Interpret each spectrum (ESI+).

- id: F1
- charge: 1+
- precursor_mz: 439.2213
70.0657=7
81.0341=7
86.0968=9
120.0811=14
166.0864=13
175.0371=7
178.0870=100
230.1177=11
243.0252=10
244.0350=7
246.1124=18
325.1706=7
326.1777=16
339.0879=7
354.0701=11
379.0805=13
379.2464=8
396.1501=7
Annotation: Small ions: 120.0811 C8H10N+, 86.0968 C5H12N+, 81.0341 C5H5O+, 70.0657 C4H8N+. Retention time: 10.4 min.

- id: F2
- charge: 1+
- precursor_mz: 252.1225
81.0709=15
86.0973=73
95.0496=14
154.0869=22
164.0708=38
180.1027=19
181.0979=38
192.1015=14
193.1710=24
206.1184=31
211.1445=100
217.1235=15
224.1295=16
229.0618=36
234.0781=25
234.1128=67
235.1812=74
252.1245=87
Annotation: Losses from the precursor: H2O to 234.1128, CO to 224.1295, CH2O2 to 206.1184, C2H4O2 to 192.1015. Best ion formula, uncertain: C13H18NO4+. A better scan would help confirm this. Retention time: 10.4 min.

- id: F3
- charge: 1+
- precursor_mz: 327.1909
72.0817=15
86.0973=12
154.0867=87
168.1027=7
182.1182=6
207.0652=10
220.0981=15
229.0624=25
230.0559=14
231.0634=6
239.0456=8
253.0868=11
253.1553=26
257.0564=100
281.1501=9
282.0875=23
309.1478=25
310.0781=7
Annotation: Small ions: 154.0867 C8H12NO2+, 86.0973 C5H12N+. Retention time: 10.4 min.

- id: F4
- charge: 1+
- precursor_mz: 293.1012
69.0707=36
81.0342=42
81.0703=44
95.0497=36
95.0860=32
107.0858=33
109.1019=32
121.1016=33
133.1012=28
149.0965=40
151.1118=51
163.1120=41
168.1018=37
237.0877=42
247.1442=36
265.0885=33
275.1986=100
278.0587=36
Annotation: Small ions: 163.1120 C11H15O+, 149.0965 C10H13O+, 121.1016 C9H13+, 107.0858 C8H11+, 95.0497 C6H7O+, 81.0703 C6H9+, 81.0342 C5H5O+, 69.0707 C5H9+. Retention time: 10.4 min.

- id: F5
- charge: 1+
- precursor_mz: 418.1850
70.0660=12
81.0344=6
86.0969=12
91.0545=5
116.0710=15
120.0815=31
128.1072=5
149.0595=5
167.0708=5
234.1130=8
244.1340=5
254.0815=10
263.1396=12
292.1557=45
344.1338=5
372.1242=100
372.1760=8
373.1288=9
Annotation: Small ions: 120.0815 C8H10N+, 116.0710 C5H10NO2+, 91.0545 C7H7+, 86.0969 C5H12N+, 70.0660 C4H8N+. Often a marker: 120.0815 (phenylalanine immonium); isomers are possible. Retention time: 10.4 min.

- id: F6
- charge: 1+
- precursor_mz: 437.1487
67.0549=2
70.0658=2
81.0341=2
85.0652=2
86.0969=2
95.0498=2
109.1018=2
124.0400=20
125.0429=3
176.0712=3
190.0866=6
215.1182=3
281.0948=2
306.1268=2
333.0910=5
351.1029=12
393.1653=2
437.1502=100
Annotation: Candidate ion formulas, none certain: C19H25N4O6S+ (89% of fragment height). The first would be C19H24N4O6S as [M+H]+. Under C19H25N4O6S+: assigned ions: 351.1029 C16H19N2O5S+, 333.0910 C16H17N2O4S+, 215.1182 C13H15N2O+, 190.0866 C11H12NO2+, 176.0712 C10H10NO2+, 124.0400 C6H6NO2+. Retention time: 10.4 min.

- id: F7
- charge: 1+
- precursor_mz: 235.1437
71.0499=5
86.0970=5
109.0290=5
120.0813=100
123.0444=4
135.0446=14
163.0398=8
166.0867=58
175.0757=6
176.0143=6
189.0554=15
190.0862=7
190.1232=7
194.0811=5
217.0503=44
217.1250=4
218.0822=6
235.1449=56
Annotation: Peaks explained: 190.1232 C12H16NO+, 190.0862 C11H12NO2+, 175.0757 C11H11O2+, 166.0867 C9H12NO2+, 135.0446 C8H7O2+, 120.0813 C8H10N+. Likely formula C13H18N2O2 ([M+H]+, ion C13H19N2O2+). Retention time: 10.4 min.

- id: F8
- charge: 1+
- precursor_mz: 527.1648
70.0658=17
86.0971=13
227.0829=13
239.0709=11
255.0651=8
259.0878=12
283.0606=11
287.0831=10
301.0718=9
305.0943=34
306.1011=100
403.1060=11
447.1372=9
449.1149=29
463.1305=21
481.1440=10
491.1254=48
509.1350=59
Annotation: Small ions: 86.0971 C5H12N+, 70.0658 C4H8N+. Often a marker: 70.0658 (proline immonium); isomers are possible. Retention time: 10.4 min.

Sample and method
Source given for the study: cereal vinegar sediment (food)
Acquired on: Q Exactive HF-X
Sample: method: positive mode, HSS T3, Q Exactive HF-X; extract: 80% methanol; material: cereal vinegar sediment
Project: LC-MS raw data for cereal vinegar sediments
Keywords: cereal vinegar sediment, LC-MS
